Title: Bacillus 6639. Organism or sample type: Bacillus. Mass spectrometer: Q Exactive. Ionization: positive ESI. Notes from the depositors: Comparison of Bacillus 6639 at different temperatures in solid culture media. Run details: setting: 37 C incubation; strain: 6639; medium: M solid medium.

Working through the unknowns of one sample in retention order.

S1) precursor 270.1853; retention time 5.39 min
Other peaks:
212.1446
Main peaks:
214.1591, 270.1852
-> Likely formula C18H23NO ([M+H]+, ion C18H24NO+). (p = 0.78).
Assigned peaks: 214.1591 C15H20N+ loss of C3H4O; 270.1852 precursor

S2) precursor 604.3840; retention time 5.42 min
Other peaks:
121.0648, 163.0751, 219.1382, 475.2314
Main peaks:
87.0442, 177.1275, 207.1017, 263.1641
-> [M+NH4]+ of C34H50O8, probably Cc1cc(CCC(=O)OCCOCCOCCOC(=O)CCc2cc(C)c(O)c(C(C)(C)C)c2)cc(C(C)(C)C)c1O. Likely class: Benzene and substituted derivatives. (p = 0.85).
Assigned peaks: 87.0442 C4H7O2+; 121.0648 C8H9O+; 163.0751 C10H11O2+; 177.1275 C12H17O+; 207.1017 C12H15O3+; 219.1382 C14H19O2+; 263.1641 C16H23O3+; 475.2314 C26H35O8+ loss of C8H19N
Candidates for C34H50O8 [M+NH4]+, with the chance of each: Cc1cc(CCC(=O)OCCOCCOCCOC(=O)CCc2cc(C)c(O)c(C(C)(C)C)c2)cc(C(C)(C)C)c1O 0.85; not listed 0.15

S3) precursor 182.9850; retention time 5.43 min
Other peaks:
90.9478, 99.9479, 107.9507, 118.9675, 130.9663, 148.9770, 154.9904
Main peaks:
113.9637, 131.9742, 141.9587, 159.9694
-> Likely inorganic or metal-containing ion. (p = 0.80)

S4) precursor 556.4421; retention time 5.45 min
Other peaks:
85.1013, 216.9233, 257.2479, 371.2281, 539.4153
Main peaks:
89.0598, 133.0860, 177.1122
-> Tentatively Octaethylene glycol monododecyl ether, CCCCCCCCCCCCOCCOCCOCCOCCOCCOCCOCCOCCO or a related isomer (C28H58O9, [M+NH4]+). Likely class: Organooxygen compounds. (p = 0.57).
Assigned peaks: 85.1013 C6H13+; 89.0598 C4H9O2+; 133.0860 C6H13O3+; 177.1122 C8H17O4+; 257.2479 C16H33O2+; 371.2281 C16H35O9+ loss of C12H27N; 539.4153 C28H59O9+ loss of NH3
Candidates for C28H58O9 [M+NH4]+, with the chance of each: Octaethylene glycol monododecyl ether, CCCCCCCCCCCCOCCOCCOCCOCCOCCOCCOCCOCCO 0.57; not listed 0.43

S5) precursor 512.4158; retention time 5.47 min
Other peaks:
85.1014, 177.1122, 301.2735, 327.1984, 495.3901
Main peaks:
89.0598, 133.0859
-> Tentatively Dodecylheptaglycol, CCCCCCCCCCCCOCCOCCOCCOCCOCCOCCOCCO or a related isomer (C26H54O8, [M+NH4]+). (p = 0.69).
Assigned peaks: 85.1014 C6H13+; 89.0598 C4H9O2+; 133.0859 C6H13O3+; 177.1122 C8H17O4+; 495.3901 C26H55O8+ loss of NH3
Candidates for C26H54O8 [M+NH4]+, with the chance of each: Dodecylheptaglycol, CCCCCCCCCCCCOCCOCCOCCOCCOCCOCCOCCO 0.69; not listed 0.31

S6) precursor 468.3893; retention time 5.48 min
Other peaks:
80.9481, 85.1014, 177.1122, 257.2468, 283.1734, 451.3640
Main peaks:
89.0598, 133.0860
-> Likely formula C24H50O7 ([M+NH4]+, ion C24H54NO7+). Likely class: Organooxygen compounds. (p = 0.82).
Assigned peaks: 85.1014 C6H13+; 257.2468 C16H33O2+; 451.3640 C24H51O7+ loss of NH3
Candidates for C24H50O7 [M+NH4]+, with the chance of each: Hexaethylene glycol monododecyl ether, CCCCCCCCCCCCOCCOCCOCCOCCOCCOCCO 0.38; CCCCCCCCCCC(C)OCCOCCOCCOCCOCCOCCO (in silico) 0.05; not listed 0.57

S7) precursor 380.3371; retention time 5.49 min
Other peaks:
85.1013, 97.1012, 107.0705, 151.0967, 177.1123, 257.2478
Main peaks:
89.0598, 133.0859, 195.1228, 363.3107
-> Likely 3,6,9,12-Tetraoxatetracosan-1-ol, CCCCCCCCCCCCOCCOCCOCCOCCO or a close isomer (C20H42O5, [M+NH4]+). Likely class: Organooxygen compounds. (p = 0.83).
Assigned peaks: 85.1013 C6H13+; 97.1012 C7H13+; 107.0705 C4H11O3+; 151.0967 C6H15O4+; 195.1228 C8H19O5+ loss of C12H27N; 363.3107 C20H43O5+ loss of NH3
Candidates for C20H42O5 [M+NH4]+, with the chance of each: 3,6,9,12-Tetraoxatetracosan-1-ol, CCCCCCCCCCCCOCCOCCOCCOCCO 0.83; 2-[2-[2-[2-(3-methylundecoxy)ethoxy]ethoxy]ethoxy]ethanol, CCCCCCCCC(C)CCOCCOCCOCCOCCO 0.06; not listed 0.11

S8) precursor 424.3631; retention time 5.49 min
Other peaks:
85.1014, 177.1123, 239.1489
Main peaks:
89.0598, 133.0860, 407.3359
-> Likely Laureth-5, CCCCCCCCCCCCOCCOCCOCCOCCOCCO or a close isomer (C22H46O6, [M+NH4]+). Likely class: Organooxygen compounds. (p = 0.81).
Assigned peaks: 85.1014 C6H13+; 239.1489 C10H23O6+ loss of C12H27N; 407.3359 C22H47O6+ loss of NH3
Candidates for C22H46O6 [M+NH4]+, with the chance of each: Laureth-5, CCCCCCCCCCCCOCCOCCOCCOCCOCCO 0.81; not listed 0.19
